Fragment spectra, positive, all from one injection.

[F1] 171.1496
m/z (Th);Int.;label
55.055;10;C4H7+
72.044;95;C3H6NO+
83.086;24;C6H11+
88.953;17;
89.071;100;C3H9N2O+
92.049;4;C6H6N+
98.976;5;
171.149;67;precursor
ID: Likely formula C9H18N2O ([M+H]+, ion C9H19N2O+). Estimated probability 0.89. Elutes at 1706 s.
Ranked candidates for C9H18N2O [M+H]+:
3-Cyclohexyl-1,1-dimethylurea, CN(C)C(=O)NC1CCCCC1 (0.40)
something else (0.60)

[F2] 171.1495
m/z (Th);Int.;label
55.055;8;C4H7+
72.044;91;C3H6NO+
83.086;27;C6H11+
88.953;10;
89.071;100;C3H9N2O+
92.049;4;C6H6N+
171.149;61;precursor
ID: Likely formula C9H18N2O ([M+H]+, ion C9H19N2O+). Estimated probability 0.89. Elutes at 1716 s.
Ranked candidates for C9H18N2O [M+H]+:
3-Cyclohexyl-1,1-dimethylurea, CN(C)C(=O)NC1CCCCC1 (0.28)
something else (0.72)

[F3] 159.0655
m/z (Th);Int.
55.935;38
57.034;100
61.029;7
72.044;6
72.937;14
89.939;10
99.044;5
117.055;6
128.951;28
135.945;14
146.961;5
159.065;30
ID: The ion is C7H11O4+. Elutes at 1628 s.

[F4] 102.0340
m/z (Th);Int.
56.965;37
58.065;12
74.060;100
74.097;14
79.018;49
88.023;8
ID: Unknown. Elutes at 1794 s.

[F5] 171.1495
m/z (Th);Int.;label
55.055;9;C4H7+
72.044;91;C3H6NO+
83.086;24;C6H11+
88.953;18;
89.071;100;C3H9N2O+
92.050;4;C6H6N+
98.976;4;
171.149;61;precursor
ID: Likely formula C9H18N2O ([M+H]+, ion C9H19N2O+). Estimated probability 0.89. Elutes at 1696 s.
Ranked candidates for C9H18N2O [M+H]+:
3-Cyclohexyl-1,1-dimethylurea, CN(C)C(=O)NC1CCCCC1 (0.40)
something else (0.60)

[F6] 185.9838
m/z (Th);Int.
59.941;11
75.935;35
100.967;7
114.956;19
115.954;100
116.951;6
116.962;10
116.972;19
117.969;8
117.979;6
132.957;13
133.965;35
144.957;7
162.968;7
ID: Likely inorganic or metal-containing ion. Estimated probability 0.80. Elutes at 1645 s.

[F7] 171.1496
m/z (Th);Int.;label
55.054;8;C4H7+
72.044;92;C3H6NO+
82.933;5;
83.086;27;C6H11+
84.959;4;
88.953;6;
89.071;100;C3H9N2O+
89.940;4;
108.961;5;
109.959;17;
130.966;5;
141.970;11;
148.977;9;
171.149;64;precursor
ID: Likely formula C9H18N2O ([M+H]+, ion C9H19N2O+). Estimated probability 0.88. Elutes at 1675 s.
Ranked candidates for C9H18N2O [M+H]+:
3-Cyclohexyl-1,1-dimethylurea, CN(C)C(=O)NC1CCCCC1 (0.27)
something else (0.73)

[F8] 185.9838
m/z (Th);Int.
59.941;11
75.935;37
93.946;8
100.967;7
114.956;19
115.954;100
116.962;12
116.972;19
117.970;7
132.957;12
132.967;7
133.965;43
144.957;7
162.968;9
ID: Likely inorganic or metal-containing ion. Estimated probability 0.80. Elutes at 1656 s.

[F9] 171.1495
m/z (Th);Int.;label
55.055;9;C4H7+
72.044;86;C3H6NO+
82.933;5;
83.085;25;C6H11+
88.952;4;
89.071;100;C3H9N2O+
89.940;5;
109.959;6;
141.970;9;
148.977;9;
171.149;62;precursor
ID: Likely formula C9H18N2O ([M+H]+, ion C9H19N2O+). Estimated probability 0.88. Elutes at 1640 s.
Ranked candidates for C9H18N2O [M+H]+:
3-Cyclohexyl-1,1-dimethylurea, CN(C)C(=O)NC1CCCCC1 (0.27)
something else (0.73)

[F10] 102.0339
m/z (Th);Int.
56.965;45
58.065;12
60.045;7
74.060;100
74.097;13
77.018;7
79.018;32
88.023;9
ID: Not annotated. Elutes at 1773 s.

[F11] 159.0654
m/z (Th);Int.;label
57.034;100;C3H5O+
61.028;16;C2H5O2+
72.044;28;
99.044;7;C5H7O2+
114.055;4;
159.065;34;precursor
ID: Likely formula C7H10O4 ([M+H]+, ion C7H11O4+). Estimated probability 0.81. Elutes at 1774 s.
Ranked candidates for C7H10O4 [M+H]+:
[(E)-3-acetyloxyprop-2-enyl] acetate, CC(=O)OC=CCOC(C)=O (0.09)
acetyl 3-oxopentanoate, CCC(=O)CC(=O)OC(C)=O (0.04)
2-hydroxy-5-oxohept-2-enoic acid, CCC(=O)CC=C(O)C(=O)O (0.04)
1-(dioxiran-3-yl)hexane-2,4-dione, CCC(=O)CC(=O)CC1OO1 (0.04)
methyl 2,4-dioxohexanoate, CCC(=O)CC(=O)C(=O)OC (0.04)
something else (0.75)

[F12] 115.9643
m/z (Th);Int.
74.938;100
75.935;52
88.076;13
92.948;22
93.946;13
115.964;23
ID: Likely inorganic or metal-containing ion. Estimated probability 0.80. Elutes at 1654 s.

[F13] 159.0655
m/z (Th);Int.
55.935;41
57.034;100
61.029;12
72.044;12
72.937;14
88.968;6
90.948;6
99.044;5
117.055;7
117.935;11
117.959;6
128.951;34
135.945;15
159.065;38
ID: Tentative composition C7H11O4+. A better scan would help confirm this. Elutes at 1649 s.

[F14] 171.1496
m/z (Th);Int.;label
55.055;8;C4H7+
72.044;90;C3H6NO+
83.085;26;C6H11+
88.953;7;
89.071;100;C3H9N2O+
89.940;5;
92.049;4;C6H6N+
107.951;4;
130.967;6;
141.970;8;
148.977;11;
171.149;70;precursor
ID: Likely formula C9H18N2O ([M+H]+, ion C9H19N2O+). Estimated probability 0.89. Elutes at 1619 s.
Ranked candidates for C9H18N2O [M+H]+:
3-Cyclohexyl-1,1-dimethylurea, CN(C)C(=O)NC1CCCCC1 (0.27)
something else (0.73)

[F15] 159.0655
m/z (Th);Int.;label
55.935;45;
57.034;100;C3H5O+
61.029;13;C2H5O2+
72.937;5;
90.948;5;
98.975;5;
99.044;5;C5H7O2+
107.950;5;
117.055;5;C5H9O3+
117.935;6;
128.951;32;
135.945;21;
146.962;5;
159.065;41;precursor
ID: Tentative composition C7H11O4+. Estimated probability 0.74. Elutes at 1680 s.
Ranked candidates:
Glyceryl diacetate, CC(=O)OCC(CO)OC(C)=O as [M+H-H2O]+ (0.28)
(3-acetyloxy-2-hydroxypropyl) acetate, CC(=O)OCC(O)COC(C)=O as [M+H-H2O]+ (0.06)
2-acetyloxyprop-1-enyl acetate, CC(=O)OC=C(C)OC(C)=O as [M+H]+ (0.03)
something else (0.63)

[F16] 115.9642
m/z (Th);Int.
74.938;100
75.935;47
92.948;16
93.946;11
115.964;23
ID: Likely inorganic or metal-containing ion. Estimated probability 0.80. Elutes at 1644 s.

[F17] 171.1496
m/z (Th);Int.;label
55.054;8;C4H7+
72.044;97;C3H6NO+
83.086;28;C6H11+
89.071;100;C3H9N2O+
92.049;5;C6H6N+
93.057;4;
109.959;13;
130.966;4;
141.970;9;
148.977;10;
171.149;63;precursor
ID: [M+H]+ of C9H18N2O; best candidate, uncertain: 3-Cyclohexyl-1,1-dimethylurea, CN(C)C(=O)NC1CCCCC1. Estimated probability 0.57. Elutes at 1651 s.
Ranked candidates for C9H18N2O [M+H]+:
3-Cyclohexyl-1,1-dimethylurea, CN(C)C(=O)NC1CCCCC1 (0.57)
something else (0.43)

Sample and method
Organism: Mus musculus
Preparation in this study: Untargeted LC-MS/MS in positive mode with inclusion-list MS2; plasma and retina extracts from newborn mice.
Study design: Study of how hypoxia-inducible factor 1 mediated protection against oxygen-induced retinopathy in newborn mice involves serine and 1-carbon metabolism. Untargeted metabolite profiling compares mice given a hypoxia mimetic with controls, in plasma and retina.
Method: positive mode LC-MS/MS
Material: retina
Data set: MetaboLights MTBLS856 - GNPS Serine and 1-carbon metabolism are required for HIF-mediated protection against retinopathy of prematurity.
Keywords: GNPS Metabolomics MetaboLights
